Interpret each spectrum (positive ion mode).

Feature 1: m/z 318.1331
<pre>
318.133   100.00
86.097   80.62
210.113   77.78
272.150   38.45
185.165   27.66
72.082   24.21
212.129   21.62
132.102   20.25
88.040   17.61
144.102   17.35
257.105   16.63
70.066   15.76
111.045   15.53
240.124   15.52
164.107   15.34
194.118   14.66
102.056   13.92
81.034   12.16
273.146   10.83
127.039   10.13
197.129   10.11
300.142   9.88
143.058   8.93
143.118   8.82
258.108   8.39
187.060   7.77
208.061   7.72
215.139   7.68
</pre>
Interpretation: Low-mass fragments fit 164.107 C10H14NO+, 144.102 C7H14NO2+, 143.118 C7H15N2O+, 132.102 C6H14NO2+, 127.039 C6H7O3+, 111.045 C6H7O2+, 102.056 C4H8NO2+, 88.040 C3H6NO2+, 86.097 C5H12N+, 81.034 C5H5O+, 72.082 C4H10N+, 70.066 C4H8N+. Commonly read as 86.097 (leucine or isoleucine immonium), 70.066 (proline immonium), though other structures fit. RT 5.8 min.

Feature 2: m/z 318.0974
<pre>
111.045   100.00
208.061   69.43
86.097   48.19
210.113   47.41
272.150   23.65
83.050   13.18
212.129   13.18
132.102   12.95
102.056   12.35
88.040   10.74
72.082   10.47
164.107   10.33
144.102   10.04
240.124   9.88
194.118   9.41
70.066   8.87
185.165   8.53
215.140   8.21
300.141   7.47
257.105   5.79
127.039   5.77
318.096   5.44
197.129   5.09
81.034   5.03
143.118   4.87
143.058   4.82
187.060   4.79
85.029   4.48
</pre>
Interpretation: Ranked ion formulas (unconfirmed): C16H16NO6+ 0.80. If right, neutral C16H15NO6, [M+H]+. Under C16H16NO6+: peaks explained: 208.061 C10H10NO4+, 187.060 C8H11O5+, 127.039 C6H7O3+, 111.045 C6H7O2+, 102.056 C4H8NO2+, 88.040 C3H6NO2+, 85.029 C4H5O2+, 83.050 C5H7O+, 81.034 C5H5O+, 72.082 C4H10N+, 70.066 C4H8N+. RT 5.8 min.

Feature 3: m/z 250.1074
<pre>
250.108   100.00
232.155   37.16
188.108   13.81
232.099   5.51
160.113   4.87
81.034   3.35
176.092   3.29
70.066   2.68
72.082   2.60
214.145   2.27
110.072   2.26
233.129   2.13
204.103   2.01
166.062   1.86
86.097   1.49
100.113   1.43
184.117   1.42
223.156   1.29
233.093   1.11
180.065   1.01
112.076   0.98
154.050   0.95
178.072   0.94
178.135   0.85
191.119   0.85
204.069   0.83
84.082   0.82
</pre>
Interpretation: Best ion formula, uncertain: C13H16NO4+. This ion alone may not settle the call. RT 5.8 min.

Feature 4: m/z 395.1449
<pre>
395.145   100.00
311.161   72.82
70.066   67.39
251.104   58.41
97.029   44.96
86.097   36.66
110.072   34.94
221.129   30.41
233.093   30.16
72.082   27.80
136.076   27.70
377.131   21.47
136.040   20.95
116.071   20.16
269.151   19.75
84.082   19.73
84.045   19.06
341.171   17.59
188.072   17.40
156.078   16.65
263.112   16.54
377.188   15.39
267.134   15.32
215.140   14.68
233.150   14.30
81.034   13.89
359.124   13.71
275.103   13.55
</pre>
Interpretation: Best ion formula, uncertain: C18H23N2O8+. RT 5.9 min.
Annotated peaks: 395.145 precursor; 359.124 C18H19N2O6+ (2 H2O lost); 311.161 C15H23N2O5+ (C3O3 lost); 275.103 C14H15N2O4+; 251.104 C12H15N2O4+; 233.093 C12H13N2O3+; 221.129 C12H17N2O2+; 215.140 C10H19N2O3+; 188.072 C11H10NO2+; 136.076 C8H10NO+; 136.040 C7H6NO2+; 116.071 C5H10NO2+; 97.029 C5H5O2+; 86.097 C5H12N+; 84.082 C5H10N+; 84.045 C4H6NO+; 81.034 C5H5O+; 72.082 C4H10N+; 70.066 C4H8N+

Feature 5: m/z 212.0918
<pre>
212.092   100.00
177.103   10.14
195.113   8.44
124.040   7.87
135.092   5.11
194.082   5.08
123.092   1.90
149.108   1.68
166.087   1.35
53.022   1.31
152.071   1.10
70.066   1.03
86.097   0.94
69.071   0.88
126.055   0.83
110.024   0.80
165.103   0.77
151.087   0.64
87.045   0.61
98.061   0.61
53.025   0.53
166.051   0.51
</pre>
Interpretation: Ion formula C10H14NO4+; adduct and structure open. Possibly formed in the source. RT 5.8 min.

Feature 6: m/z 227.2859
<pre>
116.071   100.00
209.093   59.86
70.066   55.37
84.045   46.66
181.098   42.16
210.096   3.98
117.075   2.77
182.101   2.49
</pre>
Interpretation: Unassigned. RT 5.8 min.

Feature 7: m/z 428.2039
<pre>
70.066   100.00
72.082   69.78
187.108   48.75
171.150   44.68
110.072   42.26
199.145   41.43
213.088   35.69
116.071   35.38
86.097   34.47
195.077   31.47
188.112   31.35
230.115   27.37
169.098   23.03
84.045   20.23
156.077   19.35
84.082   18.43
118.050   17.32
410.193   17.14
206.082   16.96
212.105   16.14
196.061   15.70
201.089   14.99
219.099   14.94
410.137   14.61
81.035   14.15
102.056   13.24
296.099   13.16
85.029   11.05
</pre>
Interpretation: Ranked ion formulas (unconfirmed): C19H30N3O8+ 0.15; C20H26N7O4+ 0.11. Low-mass fragments fit 171.150 C9H19N2O+, 169.098 C8H13N2O2+, 156.077 C6H10N3O2+, 118.050 C4H8NO3+, 116.071 C5H10NO2+, 110.072 C5H8N3+, 102.056 C4H8NO2+, 86.097 C5H12N+, 85.029 C4H5O2+, 84.082 C5H10N+, 84.045 C4H6NO+, 72.082 C4H10N+, 70.066 C4H8N+. Commonly read as 110.072 (histidine immonium), 86.097 (leucine or isoleucine immonium), 84.082 (lysine or pipecolate immonium), though other structures fit. RT 5.9 min.

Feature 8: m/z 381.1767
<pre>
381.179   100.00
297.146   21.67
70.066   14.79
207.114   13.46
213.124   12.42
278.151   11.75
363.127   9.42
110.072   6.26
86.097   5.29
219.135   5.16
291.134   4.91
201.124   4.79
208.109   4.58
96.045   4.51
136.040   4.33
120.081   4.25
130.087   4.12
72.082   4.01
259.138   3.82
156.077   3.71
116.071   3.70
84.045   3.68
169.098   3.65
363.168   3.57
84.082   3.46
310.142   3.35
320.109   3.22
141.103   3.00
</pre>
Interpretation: Likely formula C17H24N4O6 ([M+H]+, ion C17H25N4O6+). RT 5.8 min.
Annotated peaks: 381.179 precursor; 363.168 C17H23N4O5+ (H2O lost); 297.146 C14H21N2O5+ (C3H4N2O lost); 278.151 C14H20N3O3+; 219.135 C9H19N2O4+; 213.124 C10H17N2O3+; 208.109 C10H14N3O2+; 207.114 C11H15N2O2+; 201.124 C9H17N2O3+; 169.098 C8H13N2O2+; 156.077 C6H10N3O2+; 141.103 C7H13N2O+; 136.040 C7H6NO2+; 130.087 C6H12NO2+; 120.081 C8H10N+; 116.071 C5H10NO2+; 110.072 C5H8N3+; 96.045 C5H6NO+; 86.097 C5H12N+; 84.082 C5H10N+; 84.045 C4H6NO+; 72.082 C4H10N+; 70.066 C4H8N+

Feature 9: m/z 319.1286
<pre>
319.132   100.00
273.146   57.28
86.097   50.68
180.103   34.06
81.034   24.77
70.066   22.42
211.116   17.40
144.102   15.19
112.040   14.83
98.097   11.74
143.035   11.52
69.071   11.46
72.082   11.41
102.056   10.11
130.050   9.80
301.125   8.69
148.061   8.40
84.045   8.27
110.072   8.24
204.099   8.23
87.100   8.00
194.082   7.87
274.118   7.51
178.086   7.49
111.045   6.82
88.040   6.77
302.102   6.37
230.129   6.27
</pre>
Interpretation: Best ion formula, uncertain: C16H19N2O5+. A better scan would help confirm this. RT 5.8 min.
Annotated peaks: 319.132 precursor; 194.082 C10H12NO3+; 180.103 C10H14NO2+; 178.086 C10H12NO2+; 148.061 C5H10NO4+; 144.102 C7H14NO2+; 143.035 C6H7O4+; 130.050 C5H8NO3+; 112.040 C5H6NO2+; 111.045 C6H7O2+; 102.056 C4H8NO2+; 98.097 C6H12N+; 88.040 C3H6NO2+; 86.097 C5H12N+; 84.045 C4H6NO+; 81.034 C5H5O+; 72.082 C4H10N+; 70.066 C4H8N+; 69.071 C5H9+

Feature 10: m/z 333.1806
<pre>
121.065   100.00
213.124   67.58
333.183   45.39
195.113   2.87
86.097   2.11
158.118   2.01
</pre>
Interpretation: Best ion formula, uncertain: C18H25N2O4+. RT 5.8 min.
Annotated peaks: 333.183 precursor; 213.124 C10H17N2O3+; 121.065 C8H9O+

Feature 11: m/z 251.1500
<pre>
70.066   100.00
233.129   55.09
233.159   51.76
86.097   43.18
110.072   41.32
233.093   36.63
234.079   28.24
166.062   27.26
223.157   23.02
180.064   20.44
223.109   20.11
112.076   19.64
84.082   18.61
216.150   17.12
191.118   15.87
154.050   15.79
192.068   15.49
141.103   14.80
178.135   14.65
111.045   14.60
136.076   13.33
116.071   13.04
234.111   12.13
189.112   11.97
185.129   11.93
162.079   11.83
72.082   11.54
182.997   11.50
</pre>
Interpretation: Losses from the precursor: CO to 223.157. Low-mass fragments fit 141.103 C7H13N2O+, 136.076 C8H10NO+, 116.071 C5H10NO2+, 112.076 C6H10NO+, 110.072 C5H8N3+, 86.097 C5H12N+, 84.082 C5H10N+, 72.082 C4H10N+, 70.066 C4H8N+. Commonly read as 110.072 (histidine immonium), 86.097 (leucine or isoleucine immonium), 84.082 (lysine or pipecolate immonium), though other structures fit. RT 5.9 min.

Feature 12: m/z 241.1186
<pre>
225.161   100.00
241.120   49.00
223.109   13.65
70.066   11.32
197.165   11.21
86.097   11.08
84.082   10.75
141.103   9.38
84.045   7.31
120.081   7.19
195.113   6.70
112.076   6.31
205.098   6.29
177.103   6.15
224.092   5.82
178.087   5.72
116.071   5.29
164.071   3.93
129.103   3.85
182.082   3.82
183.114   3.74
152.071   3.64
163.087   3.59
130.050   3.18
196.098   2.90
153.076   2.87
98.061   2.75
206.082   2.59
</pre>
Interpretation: Best ion formula, uncertain: C11H17N2O4+. Some main peaks are unassigned, so the spectrum may be mixed. RT 5.8 min.

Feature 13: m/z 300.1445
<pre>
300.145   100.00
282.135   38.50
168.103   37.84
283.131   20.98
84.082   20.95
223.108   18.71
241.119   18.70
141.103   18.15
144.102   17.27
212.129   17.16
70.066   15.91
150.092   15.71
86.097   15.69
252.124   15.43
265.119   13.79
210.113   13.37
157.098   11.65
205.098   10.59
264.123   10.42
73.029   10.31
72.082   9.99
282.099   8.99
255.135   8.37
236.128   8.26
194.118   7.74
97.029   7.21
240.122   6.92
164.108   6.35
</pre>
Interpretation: Best ion formula, uncertain: C14H22NO6+. RT 5.8 min.
Annotated peaks: 300.145 precursor; 282.135 C14H20NO5+ (H2O lost); 264.123 C14H18NO4+ (2 H2O lost); 252.124 C13H18NO4+ (CH4O2 lost); 212.129 C11H18NO3+ (C3H4O3 lost); 210.113 C11H16NO3+ (C3H6O3 lost); 194.118 C11H16NO2+; 168.103 C9H14NO2+; 164.108 C10H14NO+; 150.092 C9H12NO+; 144.102 C7H14NO2+; 97.029 C5H5O2+; 86.097 C5H12N+; 84.082 C5H10N+; 73.029 C3H5O2+; 72.082 C4H10N+; 70.066 C4H8N+

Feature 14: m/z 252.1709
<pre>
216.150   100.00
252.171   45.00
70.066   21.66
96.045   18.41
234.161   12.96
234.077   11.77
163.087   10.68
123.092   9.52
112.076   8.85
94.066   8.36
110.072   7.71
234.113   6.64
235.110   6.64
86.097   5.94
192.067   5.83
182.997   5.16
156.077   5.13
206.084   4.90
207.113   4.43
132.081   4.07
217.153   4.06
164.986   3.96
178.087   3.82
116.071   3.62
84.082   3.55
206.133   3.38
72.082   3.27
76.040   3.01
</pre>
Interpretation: Ranked ion formulas (unconfirmed): C13H22N3O2+ 0.86. If right, neutral C13H21N3O2, [M+H]+. Under C13H22N3O2+: fragment formulas: 234.161 C13H20N3O+, 216.150 C13H18N3+, 163.087 C9H11N2O+, 156.077 C6H10N3O2+, 132.081 C9H10N+, 123.092 C7H11N2+, 112.076 C6H10NO+, 110.072 C5H8N3+, 96.045 C5H6NO+, 94.066 C6H8N+, 86.097 C5H12N+, 70.066 C4H8N+. Losses from the precursor: H2O to 234.161, 2 H2O to 216.150. RT 5.9 min.

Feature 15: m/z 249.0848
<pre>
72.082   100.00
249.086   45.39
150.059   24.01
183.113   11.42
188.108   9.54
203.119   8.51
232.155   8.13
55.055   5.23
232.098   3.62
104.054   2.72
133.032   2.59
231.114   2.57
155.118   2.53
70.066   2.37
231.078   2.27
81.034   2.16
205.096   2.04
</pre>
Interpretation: Low-mass fragments fit 72.082 C4H10N+, 55.055 C4H7+. RT 5.8 min.

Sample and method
Source given for the study: cereal vinegar sediment (food)
Instrument: Q Exactive HF-X
Study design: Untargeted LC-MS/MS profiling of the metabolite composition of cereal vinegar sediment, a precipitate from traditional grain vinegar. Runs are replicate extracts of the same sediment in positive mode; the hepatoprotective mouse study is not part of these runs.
Extract: 80% methanol
Material: cereal vinegar sediment
Method: positive mode, HSS T3, Q Exactive HF-X
Dataset: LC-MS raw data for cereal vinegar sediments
Tags: cereal vinegar sediment, LC-MS
